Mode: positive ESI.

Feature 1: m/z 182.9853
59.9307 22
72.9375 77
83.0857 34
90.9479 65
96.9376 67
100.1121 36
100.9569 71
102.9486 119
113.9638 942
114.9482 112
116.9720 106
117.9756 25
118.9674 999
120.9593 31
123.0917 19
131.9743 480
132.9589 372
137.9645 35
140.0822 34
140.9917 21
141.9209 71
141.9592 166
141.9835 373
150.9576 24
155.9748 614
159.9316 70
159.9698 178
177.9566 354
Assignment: Likely inorganic or metal-containing ion. (p = 0.80). Retention time: 534 s.

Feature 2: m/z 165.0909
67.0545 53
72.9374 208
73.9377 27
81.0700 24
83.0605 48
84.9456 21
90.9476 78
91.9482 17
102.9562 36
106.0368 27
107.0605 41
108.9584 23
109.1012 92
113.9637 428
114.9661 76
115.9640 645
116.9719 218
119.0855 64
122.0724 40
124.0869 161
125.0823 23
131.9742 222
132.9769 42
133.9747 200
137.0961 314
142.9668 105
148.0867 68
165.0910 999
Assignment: Best ion formula, uncertain: C10H13O2+. Much of the strong signal is not assigned to this ion. Retention time: 528 s.

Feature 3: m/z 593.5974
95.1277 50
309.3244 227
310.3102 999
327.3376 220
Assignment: Tentatively CCCCCCCCCCCCCCCCCC(=O)NCCNC(=O)CCCCCCCCCCCCCCCCC or a related isomer (C38H76N2O2, [M+H]+). (p = 0.56). Retention time: 564 s.
Chance of each structure for C38H76N2O2 [M+H]+: CCCCCCCCCCCCCCCCCC(=O)NCCNC(=O)CCCCCCCCCCCCCCCCC (0.56); something else (0.44)
Fragment ions: m/z 327.3376 C20H43N2O+; m/z 310.3102 C20H40NO+

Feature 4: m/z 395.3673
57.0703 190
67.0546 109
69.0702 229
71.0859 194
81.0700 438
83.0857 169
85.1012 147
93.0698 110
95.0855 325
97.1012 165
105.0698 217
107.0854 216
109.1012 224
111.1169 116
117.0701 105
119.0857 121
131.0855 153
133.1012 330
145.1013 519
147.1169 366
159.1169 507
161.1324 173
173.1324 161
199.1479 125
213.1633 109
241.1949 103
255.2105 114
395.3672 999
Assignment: Ion C29H47+, likely [M+H-2H2O]+ of C29H50O2; structure open. (p = 0.86). Retention time: 546 s.
Fragment ions: m/z 395.3672 precursor; m/z 255.2105 C19H27+ loss of C10H20; m/z 241.1949 C18H25+ loss of C11H22; m/z 213.1633 C16H21+ loss of C13H26; m/z 199.1479 C15H19+ loss of C14H28; m/z 173.1324 C13H17+; m/z 161.1324 C12H17+; m/z 159.1169 C12H15+; m/z 147.1169 C11H15+; m/z 145.1013 C11H13+; m/z 133.1012 C10H13+; m/z 131.0855 C10H11+; m/z 119.0857 C9H11+; m/z 117.0701 C9H9+; m/z 111.1169 C8H15+; m/z 109.1012 C8H13+; m/z 107.0854 C8H11+; m/z 105.0698 C8H9+; m/z 97.1012 C7H13+; m/z 95.0855 C7H11+; m/z 93.0698 C7H9+; m/z 85.1012 C6H13+; m/z 83.0857 C6H11+; m/z 81.0700 C6H9+; m/z 71.0859 C5H11+; m/z 69.0702 C5H9+; m/z 67.0546 C5H7+; m/z 57.0703 C4H9+

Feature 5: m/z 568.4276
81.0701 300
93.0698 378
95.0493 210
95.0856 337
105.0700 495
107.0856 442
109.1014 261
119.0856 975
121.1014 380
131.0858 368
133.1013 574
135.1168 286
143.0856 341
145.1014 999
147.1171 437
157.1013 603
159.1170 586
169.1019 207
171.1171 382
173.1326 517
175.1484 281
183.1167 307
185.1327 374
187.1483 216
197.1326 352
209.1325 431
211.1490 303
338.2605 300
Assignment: Small ions: 173.1326 C13H17+, 171.1171 C13H15+, 169.1019 C13H13+, 159.1170 C12H15+, 157.1013 C12H13+, 147.1171 C11H15+, 145.1014 C11H13+, 143.0856 C11H11+, 135.1168 C10H15+, 133.1013 C10H13+, 131.0858 C10H11+, 121.1014 C9H13+, 119.0856 C9H11+, 109.1014 C8H13+, 107.0856 C8H11+, 105.0700 C8H9+, 95.0856 C7H11+, 95.0493 C6H7O+, 93.0698 C7H9+, 81.0701 C6H9+. Formula candidates: C36H59NO2P+ (score 0.14, explains 100%). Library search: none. Retention time: 539 s.

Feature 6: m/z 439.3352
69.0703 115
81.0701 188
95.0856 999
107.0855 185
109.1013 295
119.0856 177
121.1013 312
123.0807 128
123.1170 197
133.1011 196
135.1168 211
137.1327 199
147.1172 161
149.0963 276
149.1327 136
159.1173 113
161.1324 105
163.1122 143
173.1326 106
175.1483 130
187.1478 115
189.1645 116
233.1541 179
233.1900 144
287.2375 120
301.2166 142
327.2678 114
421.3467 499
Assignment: Small ions: 173.1326 C13H17+, 163.1122 C11H15O+, 161.1324 C12H17+, 159.1173 C12H15+, 149.1327 C11H17+, 149.0963 C10H13O+, 147.1172 C11H15+, 137.1327 C10H17+, 135.1168 C10H15+, 133.1011 C10H13+, 123.1170 C9H15+, 123.0807 C8H11O+, 121.1013 C9H13+, 119.0856 C9H11+, 109.1013 C8H13+, 107.0855 C8H11+, 95.0856 C7H11+, 81.0701 C6H9+, 69.0703 C5H9+. No confident formula. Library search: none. Retention time: 537 s.

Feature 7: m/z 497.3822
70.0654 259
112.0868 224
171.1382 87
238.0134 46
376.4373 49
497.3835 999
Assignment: Small ions: 171.1382 C10H19O2+, 112.0868 C5H10N3+, 70.0654 C4H8N+. No confident formula. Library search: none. Retention time: 545 s.

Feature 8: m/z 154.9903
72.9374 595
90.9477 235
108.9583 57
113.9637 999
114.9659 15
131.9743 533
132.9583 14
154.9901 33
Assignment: Likely inorganic or metal-containing ion. (p = 0.80). Retention time: 540 s.

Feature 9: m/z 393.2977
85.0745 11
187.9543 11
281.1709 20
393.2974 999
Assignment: Best ion formula, uncertain: C22H42NaO4+. Retention time: 542 s.

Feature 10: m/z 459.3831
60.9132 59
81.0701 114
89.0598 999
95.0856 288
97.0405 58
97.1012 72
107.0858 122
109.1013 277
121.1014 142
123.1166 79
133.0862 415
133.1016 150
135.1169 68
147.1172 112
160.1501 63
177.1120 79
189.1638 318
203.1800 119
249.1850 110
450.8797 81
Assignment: Ion C30H51O3+, likely [M+H]+ of C30H50O3; structure open. Likely class: Prenol lipids. (p = 0.84). Retention time: 529 s.
Chance of each structure for C30H50O3 [M+H]+: Primulagenin A, CC1(C)CCC2(CO)C(O)CC3(C)C(=CCC4C5(C)CCC(O)C(C)(C)C5CCC43C)C2C1 (0.16); CC1CCC2(C(O)O)CCC3(C)C(=CCC4C5(C)CCC(O)C(C)(C)C5CCC43C)C2C1C (0.07); CC1C2C3CCC4C5(C)CCC(O)C(C)(C)C5CCC4(C)C3(C)CC(O)C2(C)CC2OC21C (0.06); Heliantriol B2, C=C(C)C1CCC2(CO)C(O)CC3(C)C(CCC4C5(C)CCC(O)C(C)(C)C5CCC43C)C12 (0.04); CC(C(=O)O)C1CCC2(C)CCC3(C)C(CCC4C5(C)CCC(O)C(C)(C)C5CCC43C)C12 (0.03); something else (0.64)
Fragment ions: m/z 249.1850 C16H25O2+; m/z 203.1800 C15H23+; m/z 189.1638 C14H21+; m/z 147.1172 C11H15+; m/z 135.1169 C10H15+; m/z 133.1016 C10H13+; m/z 123.1166 C9H15+; m/z 121.1014 C9H13+; m/z 109.1013 C8H13+; m/z 107.0858 C8H11+; m/z 97.1012 C7H13+; m/z 95.0856 C7H11+; m/z 81.0701 C6H9+

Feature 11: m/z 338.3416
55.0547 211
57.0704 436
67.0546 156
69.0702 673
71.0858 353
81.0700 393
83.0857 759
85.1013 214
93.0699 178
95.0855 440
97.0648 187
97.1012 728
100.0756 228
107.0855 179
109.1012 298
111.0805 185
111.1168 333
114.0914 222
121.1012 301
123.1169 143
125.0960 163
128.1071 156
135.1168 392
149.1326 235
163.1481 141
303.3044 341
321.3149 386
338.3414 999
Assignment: Ion C22H44NO+, likely [M+H]+ of C22H43NO; structure open. (p = 0.96). Retention time: 542 s.
Fragment ions: m/z 338.3414 precursor; m/z 321.3149 C22H41O+ loss of NH3; m/z 303.3044 C22H39+ loss of H2O + NH3; m/z 163.1481 C12H19+ loss of C10H25NO; m/z 149.1326 C11H17+ loss of C11H27NO; m/z 135.1168 C10H15+; m/z 128.1071 C7H14NO+; m/z 125.0960 C8H13O+; m/z 123.1169 C9H15+; m/z 121.1012 C9H13+; m/z 114.0914 C6H12NO+; m/z 111.1168 C8H15+; m/z 111.0805 C7H11O+; m/z 109.1012 C8H13+; m/z 107.0855 C8H11+; m/z 100.0756 C5H10NO+; m/z 97.1012 C7H13+; m/z 97.0648 C6H9O+; m/z 95.0855 C7H11+; m/z 93.0699 C7H9+; m/z 85.1013 C6H13+; m/z 83.0857 C6H11+; m/z 81.0700 C6H9+; m/z 71.0858 C5H11+; m/z 69.0702 C5H9+; m/z 67.0546 C5H7+; m/z 57.0704 C4H9+; m/z 55.0547 C4H7+

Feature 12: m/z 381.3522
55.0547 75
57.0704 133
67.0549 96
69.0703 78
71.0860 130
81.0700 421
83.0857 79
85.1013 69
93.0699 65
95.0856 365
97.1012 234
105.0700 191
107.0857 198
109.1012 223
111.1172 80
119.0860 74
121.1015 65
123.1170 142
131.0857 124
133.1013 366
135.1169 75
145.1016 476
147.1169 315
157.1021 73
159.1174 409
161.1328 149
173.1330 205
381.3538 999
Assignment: Ion C28H45+, likely [M+H-2H2O]+ of C28H48O2; structure open. Likely class: Steroids and steroid derivatives. (p = 0.83). Retention time: 530 s.
Fragment ions: m/z 381.3538 precursor; m/z 173.1330 C13H17+; m/z 161.1328 C12H17+; m/z 159.1174 C12H15+; m/z 157.1021 C12H13+; m/z 147.1169 C11H15+; m/z 145.1016 C11H13+; m/z 135.1169 C10H15+; m/z 133.1013 C10H13+; m/z 131.0857 C10H11+; m/z 123.1170 C9H15+; m/z 121.1015 C9H13+; m/z 119.0860 C9H11+; m/z 111.1172 C8H15+; m/z 109.1012 C8H13+; m/z 107.0857 C8H11+; m/z 105.0700 C8H9+; m/z 97.1012 C7H13+; m/z 95.0856 C7H11+; m/z 93.0699 C7H9+; m/z 85.1013 C6H13+; m/z 83.0857 C6H11+; m/z 81.0700 C6H9+; m/z 71.0860 C5H11+; m/z 69.0703 C5H9+; m/z 67.0549 C5H7+; m/z 57.0704 C4H9+; m/z 55.0547 C4H7+

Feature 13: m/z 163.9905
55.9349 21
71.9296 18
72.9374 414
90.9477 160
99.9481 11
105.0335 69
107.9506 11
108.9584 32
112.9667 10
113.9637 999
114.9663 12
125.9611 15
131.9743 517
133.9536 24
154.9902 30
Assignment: Likely inorganic or metal-containing ion. (p = 0.80). Retention time: 553 s.

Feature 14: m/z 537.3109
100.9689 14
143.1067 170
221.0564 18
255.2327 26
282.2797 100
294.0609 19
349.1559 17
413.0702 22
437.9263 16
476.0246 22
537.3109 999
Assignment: Best ion formula, uncertain: C31H47NaO4P+. Another ion of the same compound would help confirm this. Retention time: 535 s.

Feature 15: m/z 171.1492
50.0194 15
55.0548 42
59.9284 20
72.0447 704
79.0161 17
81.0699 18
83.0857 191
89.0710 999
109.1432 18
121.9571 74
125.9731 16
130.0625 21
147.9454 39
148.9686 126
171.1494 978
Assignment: Ion C9H19N2O+, likely [M+H]+ of C9H18N2O; structure open. (p = 0.89). Retention time: 554 s.
Chance of each structure for C9H18N2O [M+H]+: 3-Cyclohexyl-1,1-dimethylurea, CN(C)C(=O)NC1CCCCC1 (0.28); something else (0.72)
Fragment ions: m/z 171.1494 precursor; m/z 89.0710 C3H9N2O+ loss of C6H10; m/z 83.0857 C6H11+ loss of C3H8N2O; m/z 72.0447 C3H6NO+ loss of C6H13N; m/z 55.0548 C4H7+ loss of C5H12N2O

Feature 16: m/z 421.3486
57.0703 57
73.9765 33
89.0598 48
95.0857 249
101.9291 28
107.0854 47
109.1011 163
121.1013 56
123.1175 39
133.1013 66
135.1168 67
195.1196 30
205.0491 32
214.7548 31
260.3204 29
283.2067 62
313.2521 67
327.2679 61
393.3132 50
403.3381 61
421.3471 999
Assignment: Precursor loses H2O to 403.3381. Small ions: 135.1168 C10H15+, 133.1013 C10H13+, 123.1175 C9H15+, 121.1013 C9H13+, 109.1011 C8H13+, 107.0854 C8H11+, 95.0857 C7H11+, 89.0598 C4H9O2+, 57.0703 C4H9+. No confident formula. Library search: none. Retention time: 537 s.

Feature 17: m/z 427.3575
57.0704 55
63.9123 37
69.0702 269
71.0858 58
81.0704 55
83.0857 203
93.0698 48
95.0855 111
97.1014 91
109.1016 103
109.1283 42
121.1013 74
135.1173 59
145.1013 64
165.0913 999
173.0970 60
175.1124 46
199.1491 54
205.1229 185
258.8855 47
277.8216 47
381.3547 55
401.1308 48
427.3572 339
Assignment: Tentatively CC(C)=CCCC(C)=CCCC(C)CCCC1(C)CCc2c(C)c(O)c(C)c(C)c2O1 or a related isomer (C29H46O2, [M+H]+). (p = 0.51). Retention time: 530 s.
Chance of each structure for C29H46O2 [M+H]+: CC(C)=CCCC(C)=CCCC(C)CCCC1(C)CCc2c(C)c(O)c(C)c(C)c2O1 (0.29); something else (0.71)
Fragment ions: m/z 427.3572 precursor; m/z 205.1229 C13H17O2+; m/z 199.1491 C15H19+; m/z 175.1124 C12H15O+; m/z 173.0970 C12H13O+; m/z 165.0913 C10H13O2+; m/z 145.1013 C11H13+; m/z 135.1173 C10H15+; m/z 121.1013 C9H13+; m/z 109.1016 C8H13+; m/z 97.1014 C7H13+; m/z 95.0855 C7H11+; m/z 93.0698 C7H9+; m/z 83.0857 C6H11+; m/z 81.0704 C6H9+; m/z 71.0858 C5H11+; m/z 69.0702 C5H9+; m/z 57.0704 C4H9+

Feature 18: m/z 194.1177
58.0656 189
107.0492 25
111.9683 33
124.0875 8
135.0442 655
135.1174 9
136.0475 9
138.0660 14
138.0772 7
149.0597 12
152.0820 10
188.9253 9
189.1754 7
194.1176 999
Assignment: Tentatively (4-carboxyphenyl)methyl-trimethylazanium, C[N+](C)(C)Cc1ccc(C(=O)O)cc1 or a related isomer (C11H16NO2, [M]+). (p = 0.52). Retention time: 533 s.
Chance of each structure for C11H16NO2 [M]+: (4-carboxyphenyl)methyl-trimethylazanium, C[N+](C)(C)Cc1ccc(C(=O)O)cc1 (0.49); (3-carboxyphenyl)methyl-trimethylazanium, C[N+](C)(C)Cc1cccc(C(=O)O)c1 (0.06); something else (0.45)
Fragment ions: m/z 194.1176 precursor; m/z 135.0442 C8H7O2+ loss of C3H9N; m/z 58.0656 C3H8N+ loss of C8H8O2

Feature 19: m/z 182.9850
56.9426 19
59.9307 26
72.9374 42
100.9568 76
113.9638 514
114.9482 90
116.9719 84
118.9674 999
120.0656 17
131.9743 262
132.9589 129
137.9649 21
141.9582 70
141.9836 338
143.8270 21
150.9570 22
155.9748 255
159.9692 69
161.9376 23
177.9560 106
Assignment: Likely inorganic or metal-containing ion. (p = 0.80). Retention time: 564 s.

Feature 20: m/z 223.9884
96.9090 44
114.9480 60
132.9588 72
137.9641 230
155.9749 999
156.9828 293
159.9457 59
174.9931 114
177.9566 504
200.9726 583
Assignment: Likely inorganic or metal-containing ion. (p = 0.80). Retention time: 545 s.

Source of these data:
Organism or sample type: Homo sapiens
Mass spectrometer: Q Exactive
Study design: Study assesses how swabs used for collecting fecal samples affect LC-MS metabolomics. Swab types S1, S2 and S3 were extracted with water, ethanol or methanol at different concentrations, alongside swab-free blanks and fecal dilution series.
Extract: 100% water
Method: C18 RP-UHPLC Q Exactive positive
Material: feces
Swab type: S2
Project: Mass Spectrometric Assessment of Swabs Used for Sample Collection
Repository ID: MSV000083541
